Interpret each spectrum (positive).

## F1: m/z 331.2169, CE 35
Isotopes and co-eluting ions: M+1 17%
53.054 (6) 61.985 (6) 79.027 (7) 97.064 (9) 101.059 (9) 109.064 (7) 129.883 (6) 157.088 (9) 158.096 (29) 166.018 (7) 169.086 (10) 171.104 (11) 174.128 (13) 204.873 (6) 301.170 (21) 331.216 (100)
Best ion formula, uncertain: C23H27N2+. A better scan would help confirm this. (p = 0.83). It comes off at 13.0 min.
Fragment ions: 157.088 C11H11N+• | 158.096 C11H12N+ | 171.104 C12H13N+• | 174.128 C12H16N+ | 301.170 C21H21N2+ loss of C2H6 | 331.216 C23H27N2+ precursor
Ranked candidates for C23H26N2 [M+H]+: Leucomalachite green, CN(C)c1ccc(C(c2ccccc2)c2ccc(N(C)C)cc2)cc1, p=0.05 | CN(C)c1ccc(C#CCCCC#Cc2ccc(N(C)C)cc2)cc1, p=0.05 | none of these, p=0.90

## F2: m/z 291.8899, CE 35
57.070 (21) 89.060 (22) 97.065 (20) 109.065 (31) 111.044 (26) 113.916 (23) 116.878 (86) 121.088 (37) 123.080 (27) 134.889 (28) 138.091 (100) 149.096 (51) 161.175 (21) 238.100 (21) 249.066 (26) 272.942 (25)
No formula scored well. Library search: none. It comes off at 13.0 min.

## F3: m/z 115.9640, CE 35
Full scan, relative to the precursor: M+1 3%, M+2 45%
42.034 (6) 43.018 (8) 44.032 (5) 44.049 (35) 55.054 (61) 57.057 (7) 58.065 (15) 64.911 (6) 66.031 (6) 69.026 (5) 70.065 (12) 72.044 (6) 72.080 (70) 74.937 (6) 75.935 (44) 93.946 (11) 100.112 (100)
No formula scored well. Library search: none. It comes off at 13.0 min.

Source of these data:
Source: Homo sapiens
Acquired on: Thermo Orbitrap Fusion Lumos Tribrid
Run details: time: day 28 after CAR T infusion; material: bone marrow serum; method: reversed-phase positive; treatment: CD19 CAR T cell therapy; clinical group: leukemia, short-term responder to CD19 CAR T therapy; sample source: Bone marrow serum
Study: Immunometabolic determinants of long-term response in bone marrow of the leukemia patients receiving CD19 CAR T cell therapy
